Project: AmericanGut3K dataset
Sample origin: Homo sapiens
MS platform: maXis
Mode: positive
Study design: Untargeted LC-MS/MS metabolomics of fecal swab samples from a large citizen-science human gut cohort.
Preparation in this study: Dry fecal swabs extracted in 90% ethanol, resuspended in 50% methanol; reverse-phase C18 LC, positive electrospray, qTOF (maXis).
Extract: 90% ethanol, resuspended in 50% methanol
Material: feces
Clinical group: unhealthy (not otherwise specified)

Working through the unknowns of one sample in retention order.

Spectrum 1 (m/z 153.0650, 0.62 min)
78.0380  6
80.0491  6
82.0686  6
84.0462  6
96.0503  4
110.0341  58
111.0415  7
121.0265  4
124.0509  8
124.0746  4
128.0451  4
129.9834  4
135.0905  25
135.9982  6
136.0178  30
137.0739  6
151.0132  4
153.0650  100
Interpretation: Ion formula probably C7H9N2O2+. This scan alone may not settle the call.

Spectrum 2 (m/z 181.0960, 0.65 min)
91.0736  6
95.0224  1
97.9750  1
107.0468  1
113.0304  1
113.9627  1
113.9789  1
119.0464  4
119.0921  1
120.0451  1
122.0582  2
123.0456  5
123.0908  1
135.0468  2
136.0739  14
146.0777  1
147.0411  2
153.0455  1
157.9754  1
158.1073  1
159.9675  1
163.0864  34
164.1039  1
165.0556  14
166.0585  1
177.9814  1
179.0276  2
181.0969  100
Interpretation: The ion is C9H13N2O2+. This scan alone may not settle the call.

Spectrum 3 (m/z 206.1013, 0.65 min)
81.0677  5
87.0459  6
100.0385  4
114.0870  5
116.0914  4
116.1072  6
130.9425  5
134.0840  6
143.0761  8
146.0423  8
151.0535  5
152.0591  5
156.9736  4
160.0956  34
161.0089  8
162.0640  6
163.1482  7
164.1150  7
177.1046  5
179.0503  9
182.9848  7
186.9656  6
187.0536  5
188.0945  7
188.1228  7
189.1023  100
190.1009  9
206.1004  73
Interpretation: The ion is C8H16NO5+. This scan alone may not settle the call.

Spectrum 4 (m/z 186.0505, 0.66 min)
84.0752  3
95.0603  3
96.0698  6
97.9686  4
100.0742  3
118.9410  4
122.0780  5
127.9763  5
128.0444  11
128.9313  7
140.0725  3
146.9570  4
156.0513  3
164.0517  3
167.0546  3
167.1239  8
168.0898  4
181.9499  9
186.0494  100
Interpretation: Ion formula probably C6H8N3O4+. This spectrum alone may not be enough to confirm it.

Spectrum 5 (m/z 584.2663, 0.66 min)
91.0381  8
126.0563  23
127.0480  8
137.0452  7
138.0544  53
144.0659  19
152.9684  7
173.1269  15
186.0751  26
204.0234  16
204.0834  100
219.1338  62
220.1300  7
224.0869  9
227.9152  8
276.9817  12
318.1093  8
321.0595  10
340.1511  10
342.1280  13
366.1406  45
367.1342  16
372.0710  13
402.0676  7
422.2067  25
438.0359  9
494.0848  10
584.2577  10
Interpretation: Ion formula probably C23H42N3O14+. (p = 0.57).
Fragment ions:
- 584.2577: C23H42N3O14+ (precursor)
- 367.1342: C13H23N2O10+
- 342.1280: C16H22O8+•
- 321.0595: C15H13O8+
- 276.9817: C8H5O11+
- 224.0869: C6H14N3O6+
- 219.1338: C9H19N2O4+
- 204.0234: C5H6N3O6+
- 186.0751: C8H12NO4+
- 173.1269: C8H17N2O2+
- 144.0659: C6H10NO3+
- 138.0544: C7H8NO2+
- 91.0381: C3H7O3+

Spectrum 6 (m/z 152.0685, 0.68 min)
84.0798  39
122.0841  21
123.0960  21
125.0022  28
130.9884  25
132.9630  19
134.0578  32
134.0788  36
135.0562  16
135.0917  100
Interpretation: Ion formula probably C6H11NNaO2+. This ion alone may not settle the call.

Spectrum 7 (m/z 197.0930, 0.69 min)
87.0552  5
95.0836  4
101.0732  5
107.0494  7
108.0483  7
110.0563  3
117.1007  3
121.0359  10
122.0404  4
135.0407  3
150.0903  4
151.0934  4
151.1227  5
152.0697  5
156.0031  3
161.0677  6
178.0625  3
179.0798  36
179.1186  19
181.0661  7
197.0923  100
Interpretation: Low-mass fragments fit 107.0494 C7H7O+, 87.0552 C3H7N2O+.

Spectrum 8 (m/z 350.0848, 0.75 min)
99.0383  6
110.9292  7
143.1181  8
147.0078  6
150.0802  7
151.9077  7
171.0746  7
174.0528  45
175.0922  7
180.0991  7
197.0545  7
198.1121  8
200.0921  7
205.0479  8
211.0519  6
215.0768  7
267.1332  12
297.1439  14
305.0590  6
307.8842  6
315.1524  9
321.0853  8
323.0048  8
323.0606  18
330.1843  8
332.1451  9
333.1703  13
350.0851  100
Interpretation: Neutral losses: C6H8O6 to 174.0528. Low-mass fragments fit 143.1181 C7H15N2O+.

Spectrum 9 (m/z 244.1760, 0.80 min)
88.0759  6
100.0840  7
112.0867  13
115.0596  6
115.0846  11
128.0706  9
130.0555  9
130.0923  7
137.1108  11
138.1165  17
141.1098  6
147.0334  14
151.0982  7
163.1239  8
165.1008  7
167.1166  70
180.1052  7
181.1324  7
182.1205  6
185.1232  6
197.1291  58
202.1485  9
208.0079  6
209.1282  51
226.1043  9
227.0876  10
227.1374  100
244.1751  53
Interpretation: No annotation.

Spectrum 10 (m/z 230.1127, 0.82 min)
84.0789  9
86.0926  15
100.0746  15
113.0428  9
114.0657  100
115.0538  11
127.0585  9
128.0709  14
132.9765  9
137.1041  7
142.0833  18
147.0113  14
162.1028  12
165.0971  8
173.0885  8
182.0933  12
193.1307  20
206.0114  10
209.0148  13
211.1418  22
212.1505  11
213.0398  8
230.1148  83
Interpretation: Low-mass fragments fit 128.0709 C6H10NO2+, 114.0657 C4H8N3O+.

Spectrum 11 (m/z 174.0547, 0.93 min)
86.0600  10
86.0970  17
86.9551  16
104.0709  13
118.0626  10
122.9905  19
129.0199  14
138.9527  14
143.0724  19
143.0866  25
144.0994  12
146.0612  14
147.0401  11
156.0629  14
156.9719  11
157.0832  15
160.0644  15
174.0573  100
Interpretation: Ion formula probably C10H8NO2+. This spectrum alone may not be enough to confirm it.

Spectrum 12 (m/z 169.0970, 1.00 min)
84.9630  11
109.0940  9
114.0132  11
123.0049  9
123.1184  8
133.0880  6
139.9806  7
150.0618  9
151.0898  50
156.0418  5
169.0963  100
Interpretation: C8H13N2O2+; most likely C8H12N2O2 as [M+H]+. No structure assigned.

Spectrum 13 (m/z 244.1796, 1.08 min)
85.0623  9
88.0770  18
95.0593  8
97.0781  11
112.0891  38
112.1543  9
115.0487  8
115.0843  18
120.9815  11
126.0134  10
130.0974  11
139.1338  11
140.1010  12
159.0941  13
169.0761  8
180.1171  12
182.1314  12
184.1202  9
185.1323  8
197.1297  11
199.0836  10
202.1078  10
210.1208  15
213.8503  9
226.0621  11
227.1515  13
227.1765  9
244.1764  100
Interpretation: Neutral losses: NH3 to 227.1515. Low-mass fragments fit 95.0593 C5H7N2+.

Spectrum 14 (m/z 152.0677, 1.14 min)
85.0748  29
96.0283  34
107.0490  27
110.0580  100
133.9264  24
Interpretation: Neutral losses: C2H2O to 110.0580.

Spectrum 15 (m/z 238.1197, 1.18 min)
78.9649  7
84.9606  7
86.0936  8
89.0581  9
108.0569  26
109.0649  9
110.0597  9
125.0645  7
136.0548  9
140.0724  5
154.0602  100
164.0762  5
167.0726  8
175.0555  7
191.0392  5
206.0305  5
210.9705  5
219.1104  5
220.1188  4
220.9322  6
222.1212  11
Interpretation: Low-mass fragments fit 109.0649 C7H9O+.
